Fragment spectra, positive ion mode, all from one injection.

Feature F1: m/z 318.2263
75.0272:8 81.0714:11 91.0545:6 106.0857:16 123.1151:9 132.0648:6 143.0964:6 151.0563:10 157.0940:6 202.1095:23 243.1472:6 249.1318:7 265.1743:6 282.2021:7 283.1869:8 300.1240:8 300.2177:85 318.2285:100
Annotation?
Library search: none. Ranked ion formulas (unconfirmed): C16H32NO5+ (score 0.92, explains 50%). If right, neutral C16H31NO5, [M+H]+. Assuming C16H32NO5+: peaks explained: 300.2177 C16H30NO4+, 202.1095 C9H16NO4+, 132.0648 C5H10NO3+, 123.1151 C9H15+, 106.0857 C4H12NO2+, 91.0545 C7H7+, 81.0714 C6H9+. Mass differences fit H2O to 300.2177. Elutes at 15.0 min.

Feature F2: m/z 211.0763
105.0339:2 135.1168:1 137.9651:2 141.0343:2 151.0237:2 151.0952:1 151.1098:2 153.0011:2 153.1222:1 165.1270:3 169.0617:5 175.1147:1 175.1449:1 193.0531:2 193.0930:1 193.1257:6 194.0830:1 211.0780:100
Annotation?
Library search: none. No confident formula. Elutes at 15.0 min.

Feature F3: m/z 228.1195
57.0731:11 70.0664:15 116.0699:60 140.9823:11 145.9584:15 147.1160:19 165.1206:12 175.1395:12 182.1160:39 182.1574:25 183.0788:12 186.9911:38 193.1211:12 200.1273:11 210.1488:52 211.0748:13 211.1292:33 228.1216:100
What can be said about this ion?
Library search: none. No confident formula. Mass differences fit CH2O2 to 182.1160. By mass alone: 116.0699 C5H10NO2+, 70.0664 C4H8N+. Commonly read as 70.0664 (proline immonium), though other structures fit. Elutes at 14.9 min.

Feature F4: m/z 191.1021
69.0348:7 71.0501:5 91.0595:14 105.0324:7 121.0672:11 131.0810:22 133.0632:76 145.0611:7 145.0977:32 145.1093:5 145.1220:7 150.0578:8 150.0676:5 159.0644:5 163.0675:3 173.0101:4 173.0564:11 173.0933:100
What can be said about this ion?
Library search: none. No confident formula. Mass differences fit H2O to 173.0933, CH2O2 to 145.0977, C2H4O2 to 131.0810. Elutes at 14.9 min.

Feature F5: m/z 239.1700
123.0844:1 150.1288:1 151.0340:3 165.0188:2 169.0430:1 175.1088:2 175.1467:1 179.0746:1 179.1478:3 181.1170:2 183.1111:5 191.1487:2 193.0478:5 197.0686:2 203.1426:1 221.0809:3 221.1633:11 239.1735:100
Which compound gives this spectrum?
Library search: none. No confident formula. Mass differences fit C2H4O2 to 179.1478. Elutes at 14.9 min.

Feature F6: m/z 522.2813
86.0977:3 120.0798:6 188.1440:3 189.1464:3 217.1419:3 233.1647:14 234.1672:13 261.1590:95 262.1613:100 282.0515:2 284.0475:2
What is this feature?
Tentative composition C22H45NNaO11+. Another ion of the same compound would help confirm this. Confidence 0.55. Elutes at 14.9 min.
Fragment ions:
m/z 262.1613 C19H20N+

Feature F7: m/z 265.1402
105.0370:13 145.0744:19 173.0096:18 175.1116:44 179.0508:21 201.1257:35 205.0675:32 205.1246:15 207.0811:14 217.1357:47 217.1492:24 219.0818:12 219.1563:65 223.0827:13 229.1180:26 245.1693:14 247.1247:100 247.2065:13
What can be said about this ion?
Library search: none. No confident formula. Mass differences fit 2 H2O to 229.1180, CH4S to 217.1357, CH2O2 + H2O to 201.1257. Elutes at 14.9 min.

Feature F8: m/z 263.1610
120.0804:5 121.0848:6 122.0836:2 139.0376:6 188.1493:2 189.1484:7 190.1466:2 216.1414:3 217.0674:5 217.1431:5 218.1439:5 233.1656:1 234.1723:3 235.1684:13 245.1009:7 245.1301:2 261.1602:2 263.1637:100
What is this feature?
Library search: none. No confident formula. Mass differences fit CO to 235.1684. By mass alone: 121.0848 C5H13O3+. Elutes at 14.8 min.

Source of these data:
Organism or sample type: Aspergillus sydowii
Instrument: TripleTOF 5600
Study design: Aspergillus sydowii was grown at optimal (1 M) and saturated (5.13 M) NaCl to study the metabolome under hypersaline stress. Culture supernatants were compared with their matching salt media controls without the fungus.
Sample: material: culture supernatant; treatment: 1 M NaCl (optimal); method: TripleTOF 5600+ positive, Phenyl-Hexyl nanoLC; strain: EXF-12860; time: 4 days
Study: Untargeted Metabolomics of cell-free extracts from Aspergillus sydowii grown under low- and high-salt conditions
